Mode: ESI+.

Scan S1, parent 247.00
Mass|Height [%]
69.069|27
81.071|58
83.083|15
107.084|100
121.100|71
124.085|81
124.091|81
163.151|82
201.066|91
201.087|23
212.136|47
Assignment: Likely inorganic or metal-containing ion. A better scan would help confirm this. (p = 0.78). It comes off at 943 s.

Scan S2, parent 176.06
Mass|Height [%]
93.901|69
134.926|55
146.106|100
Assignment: Likely inorganic or metal-containing ion. A better scan would help confirm this. (p = 0.78). It comes off at 944 s.

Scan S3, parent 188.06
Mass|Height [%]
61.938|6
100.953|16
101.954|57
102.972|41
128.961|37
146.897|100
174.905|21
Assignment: Likely inorganic or metal-containing ion. A better scan would help confirm this. (p = 0.78). It comes off at 944 s.

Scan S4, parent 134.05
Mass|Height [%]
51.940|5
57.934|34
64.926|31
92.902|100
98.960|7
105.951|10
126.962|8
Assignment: Likely inorganic or metal-containing ion. (p = 0.80). It comes off at 944 s.

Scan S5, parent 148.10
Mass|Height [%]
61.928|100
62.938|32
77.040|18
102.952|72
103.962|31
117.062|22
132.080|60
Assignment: Likely inorganic or metal-containing ion. (p = 0.80). It comes off at 944 s.

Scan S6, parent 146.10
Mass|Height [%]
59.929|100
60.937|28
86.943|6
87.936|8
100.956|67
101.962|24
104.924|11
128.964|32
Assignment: Likely inorganic or metal-containing ion. (p = 0.80). It comes off at 944 s.

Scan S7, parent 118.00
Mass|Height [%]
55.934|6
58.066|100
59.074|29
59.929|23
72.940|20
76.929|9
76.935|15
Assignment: Likely inorganic or metal-containing ion. A better scan would help confirm this. (p = 0.78). It comes off at 945 s.

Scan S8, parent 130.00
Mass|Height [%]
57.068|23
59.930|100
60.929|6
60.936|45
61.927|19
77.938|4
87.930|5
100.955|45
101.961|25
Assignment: Likely inorganic or metal-containing ion. (p = 0.80). It comes off at 945 s.

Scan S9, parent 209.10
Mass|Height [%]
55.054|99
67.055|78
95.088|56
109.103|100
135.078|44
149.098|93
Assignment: Likely inorganic or metal-containing ion. A better scan would help confirm this. (p = 0.78). It comes off at 945 s.

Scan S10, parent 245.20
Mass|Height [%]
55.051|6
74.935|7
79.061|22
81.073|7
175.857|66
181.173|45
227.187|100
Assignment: Likely inorganic or metal-containing ion. A better scan would help confirm this. (p = 0.78). It comes off at 945 s.

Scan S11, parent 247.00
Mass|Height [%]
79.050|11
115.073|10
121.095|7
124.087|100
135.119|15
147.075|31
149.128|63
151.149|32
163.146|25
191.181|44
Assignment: Likely inorganic or metal-containing ion. A better scan would help confirm this. (p = 0.78). It comes off at 946 s.

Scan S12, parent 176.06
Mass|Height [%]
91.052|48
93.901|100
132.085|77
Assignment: Likely inorganic or metal-containing ion. A better scan would help confirm this. (p = 0.78). It comes off at 946 s.

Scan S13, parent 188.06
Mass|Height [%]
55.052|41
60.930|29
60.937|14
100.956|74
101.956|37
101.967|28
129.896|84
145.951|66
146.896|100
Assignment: Likely inorganic or metal-containing ion. (p = 0.80). It comes off at 946 s.

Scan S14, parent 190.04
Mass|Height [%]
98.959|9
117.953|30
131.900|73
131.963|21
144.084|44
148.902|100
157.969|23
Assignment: Likely inorganic or metal-containing ion. A better scan would help confirm this. (p = 0.78). It comes off at 946 s.

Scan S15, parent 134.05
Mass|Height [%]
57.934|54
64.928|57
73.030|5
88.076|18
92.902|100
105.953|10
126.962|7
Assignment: Likely inorganic or metal-containing ion. (p = 0.80). It comes off at 946 s.

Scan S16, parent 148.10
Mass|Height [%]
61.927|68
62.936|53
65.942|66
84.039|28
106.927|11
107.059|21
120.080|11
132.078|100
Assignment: Likely inorganic or metal-containing ion. A better scan would help confirm this. (p = 0.78). It comes off at 946 s.

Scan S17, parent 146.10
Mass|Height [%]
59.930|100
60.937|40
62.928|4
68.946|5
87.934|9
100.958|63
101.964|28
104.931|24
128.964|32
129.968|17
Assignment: Likely inorganic or metal-containing ion. (p = 0.80). It comes off at 947 s.

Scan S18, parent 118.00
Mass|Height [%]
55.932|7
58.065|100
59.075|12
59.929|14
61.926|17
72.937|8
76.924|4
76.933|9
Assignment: Likely inorganic or metal-containing ion. A better scan would help confirm this. (p = 0.78). It comes off at 947 s.

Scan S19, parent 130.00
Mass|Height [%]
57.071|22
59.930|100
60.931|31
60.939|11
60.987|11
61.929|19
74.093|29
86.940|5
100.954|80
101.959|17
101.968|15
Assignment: Likely inorganic or metal-containing ion. (p = 0.80). It comes off at 947 s.

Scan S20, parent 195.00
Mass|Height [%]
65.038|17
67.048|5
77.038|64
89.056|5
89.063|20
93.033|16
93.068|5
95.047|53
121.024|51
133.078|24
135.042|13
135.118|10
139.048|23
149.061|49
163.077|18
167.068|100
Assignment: Unassigned. It comes off at 948 s.

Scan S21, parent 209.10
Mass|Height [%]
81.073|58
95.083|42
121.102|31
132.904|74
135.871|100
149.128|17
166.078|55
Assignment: Likely inorganic or metal-containing ion. A better scan would help confirm this. (p = 0.78). It comes off at 948 s.

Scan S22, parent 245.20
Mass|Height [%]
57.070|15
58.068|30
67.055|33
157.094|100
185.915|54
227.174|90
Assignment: Likely inorganic or metal-containing ion. A better scan would help confirm this. (p = 0.78). It comes off at 948 s.

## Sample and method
Organism or sample type: Mus musculus
MS platform: ABI Sciex 5600 TripleTOF
Preparation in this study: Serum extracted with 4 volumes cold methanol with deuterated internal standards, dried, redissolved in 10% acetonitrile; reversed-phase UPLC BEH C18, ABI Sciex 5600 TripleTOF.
Sample: treatment: untreated control; material: serum; genotype: wild type; chromatography: Reversed phase; ACQUITY UPLC BEH C18 (100 x 2.1mm,1.7um)
Study: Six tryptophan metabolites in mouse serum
